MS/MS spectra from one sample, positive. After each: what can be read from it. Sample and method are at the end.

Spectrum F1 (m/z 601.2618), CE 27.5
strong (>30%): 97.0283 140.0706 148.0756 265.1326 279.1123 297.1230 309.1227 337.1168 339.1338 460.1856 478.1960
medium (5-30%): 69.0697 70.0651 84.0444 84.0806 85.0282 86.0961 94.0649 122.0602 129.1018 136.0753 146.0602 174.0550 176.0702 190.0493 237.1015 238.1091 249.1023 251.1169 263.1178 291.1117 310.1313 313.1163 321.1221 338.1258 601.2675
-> Small ions: 140.0706 C7H10NO2+, 136.0753 C8H10NO+, 129.1018 C6H13N2O+, 122.0602 C7H8NO+, 97.0283 C5H5O2+, 94.0649 C6H8N+, 86.0961 C5H12N+, 85.0282 C4H5O2+, 84.0806 C5H10N+, 84.0444 C4H6NO+, 70.0651 C4H8N+, 69.0697 C5H9+.

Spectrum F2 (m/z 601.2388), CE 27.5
strong (>30%): 70.0651 [C4H8N+] 84.0806 [C5H10N+] 271.0595 [C15H11O5+] 601.2380 [precursor]
medium (5-30%): 127.1228 [C7H15N2+] 142.0861 [C7H12NO2+] 213.1229 [C10H17N2O3+]
weak (<5%): 58.0653 [C3H8N+] 84.0444 91.0540 96.0803 100.0755 110.0712 116.0705 119.0490 130.0649 145.0287 153.0181 170.1172 [C9H16NO2+] 207.0652 215.0703 [C13H11O3+] 243.0640 255.0652 314.1583 584.2101
-> Ion formula probably C30H37N2O11+. Confidence 0.70.

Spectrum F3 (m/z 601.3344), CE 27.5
strong (>30%): 57.0701 [C4H9+] 98.9839 [H4O4P+] 341.3042 [C21H41O3+]
medium (5-30%): 55.0545 [C4H7+] 57.0337 [C3H5O+] 67.0543 [C5H7+] 69.0698 [C5H9+] 71.0855 [C5H11+] 81.0333 [C5H5O+] 81.0698 [C6H9+] 83.0853 [C6H11+] 85.1010 [C6H13+] 95.0853 [C7H11+] 109.0282 [C6H5O2+] 109.1011 [C8H13+] 155.0101 [C3H8O5P+] 342.3079
weak (<5%): 97.1011 [C7H13+] 123.1166 127.0387 267.2670 317.0628 421.2706 [C21H42O6P+] 429.3185 565.3129
-> Likely the lipid LPI 18:0 (C27H53O12P, [M+H]+). Confidence 0.76.

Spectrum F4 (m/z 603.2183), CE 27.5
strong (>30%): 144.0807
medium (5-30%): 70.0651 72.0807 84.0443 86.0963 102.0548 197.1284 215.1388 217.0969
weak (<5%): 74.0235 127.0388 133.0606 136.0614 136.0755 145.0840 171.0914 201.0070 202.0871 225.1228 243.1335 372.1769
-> Small ions: 144.0807 C10H10N+, 102.0548 C4H8NO2+, 86.0963 C5H12N+, 84.0443 C4H6NO+, 72.0807 C4H10N+, 70.0651 C4H8N+.

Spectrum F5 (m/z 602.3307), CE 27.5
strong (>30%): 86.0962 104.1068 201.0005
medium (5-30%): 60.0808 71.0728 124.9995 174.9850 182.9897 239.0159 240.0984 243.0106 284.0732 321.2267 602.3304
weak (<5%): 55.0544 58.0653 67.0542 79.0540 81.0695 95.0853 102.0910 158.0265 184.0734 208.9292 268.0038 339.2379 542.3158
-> Candidate ion formulas, none certain: C31H49NNaO9+, score 0.17. Small ions: 104.1068 C5H14NO+, 86.0962 C5H12N+, 60.0808 C3H10N+.

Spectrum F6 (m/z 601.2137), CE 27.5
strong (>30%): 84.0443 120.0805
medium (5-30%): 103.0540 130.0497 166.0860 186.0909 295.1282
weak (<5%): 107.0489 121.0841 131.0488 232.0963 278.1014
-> Candidate ion formulas, none certain: C28H33N4O11+, score 0.10. Small ions: 130.0497 C5H8NO3+, 120.0805 C8H10N+, 103.0540 C8H7+, 84.0443 C4H6NO+.

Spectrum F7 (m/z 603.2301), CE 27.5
strong (>30%): 70.0651 [C4H8N+] 84.0443 [C4H6NO+] 123.0439 [C7H7O2+] 136.0755 [C8H10NO+] 165.0545 [C9H9O3+] 202.0861 [C12H12NO2+]
medium (5-30%): 56.0497 [C3H6N+] 72.0808 [C4H10N+] 83.0602 [C4H7N2+] 84.0807 [C5H10N+] 85.0283 [C4H5O2+] 86.0962 [C5H12N+] 91.0541 [C7H7+] 95.0489 [C6H7O+] 102.0548 [C4H8NO2+] 107.0490 [C7H7O+] 110.0715 [C5H8N3+] 119.0489 [C8H7O+] 130.0497 [C5H8NO3+] 147.0438 [C9H7O2+] 182.0810 [C9H12NO3+] 184.0753 [C12H10NO+] 201.1025 [C12H13N2O+] 223.0717 [C10H11N2O4+] 241.0818 [C10H13N2O5+] 247.1077 [C13H15N2O3+] 248.0913 [C13H14NO4+] 376.1494 [C18H22N3O6+] 422.1555 [C19H24N3O8+] 585.2177 [C28H33N4O10+] 603.2296 [precursor]
weak (<5%): 129.1020 [C6H13N2O+] 167.0816 [C8H11N2O2+] 279.0745 358.1378 [C18H20N3O5+] 404.1443 [C19H22N3O7+]
-> C28H35N4O11+; most likely C28H34N4O11 as [M+H]+. No structure assigned. Likely class: Polypeptides. Confidence 0.83.
Ranked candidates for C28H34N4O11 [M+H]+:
  Glu-Glu-Tyr-Tyr, NC(CCC(=O)O)C(=O)NC(CCC(=O)O)C(=O)NC(Cc1ccc(O)cc1)C(=O)NC(Cc1ccc(O)cc1)C(=O)O (15%)
  NC(Cc1ccc(O)cc1)C(=O)NC(Cc1ccc(O)cc1)C(=O)NC(CCC(=O)O)C(=O)NC(CCC(=O)O)C(=O)O (6%)
  NC(CCC(=O)NC(CCC(=O)O)C(=O)O)C(=O)NC(Cc1ccc(O)cc1)C(=O)NC(Cc1ccc(O)cc1)C(=O)O (in silico) (3%)
  other (76%)

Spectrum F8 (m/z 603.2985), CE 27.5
strong (>30%): 72.0807 [C4H10N+] 84.0443 [C4H6NO+] 86.0963 [C5H12N+] 102.0548 [C4H8NO2+] 197.1283 [C10H17N2O2+] 215.1389 [C10H19N2O3+]
medium (5-30%): 56.0496 [C3H6N+] 70.0651 [C4H8N+] 84.0807 [C5H10N+] 85.0282 [C4H5O2+] 87.0551 [C3H7N2O+] 91.0541 [C7H7+] 110.0711 [C5H8N3+] 119.0492 [C8H7O+] 123.0439 [C7H7O2+] 129.0654 [C5H9N2O2+] 130.0496 [C5H8NO3+] 133.0606 [C4H9N2O3+] 136.0756 [C8H10NO+] 141.0653 [C6H9N2O2+] 147.0441 [C9H7O2+] 165.0547 [C9H9O3+] 170.1176 [C9H16NO2+] 182.0811 [C9H12NO3+] 183.1130 [C9H15N2O2+] 201.1232 [C9H17N2O3+] 202.0860 [C12H12NO2+] 225.1223 [C11H17N2O3+] 229.1179 [C10H17N2O4+] 232.1288 [C9H18N3O4+] 243.1335 [C11H19N2O4+] 354.1658 [C16H24N3O6+] 372.1754 [C16H26N3O7+] 453.2343 471.2435 [C21H35N4O8+] 585.2167
-> Ion formula probably C25H43N6O11+. Confidence 0.57.

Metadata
Species named by the depositors: Glycine max
MS platform: Q Exactive
Project: Reference metabolome of Glycine max, several tissues, redundant spectra removed
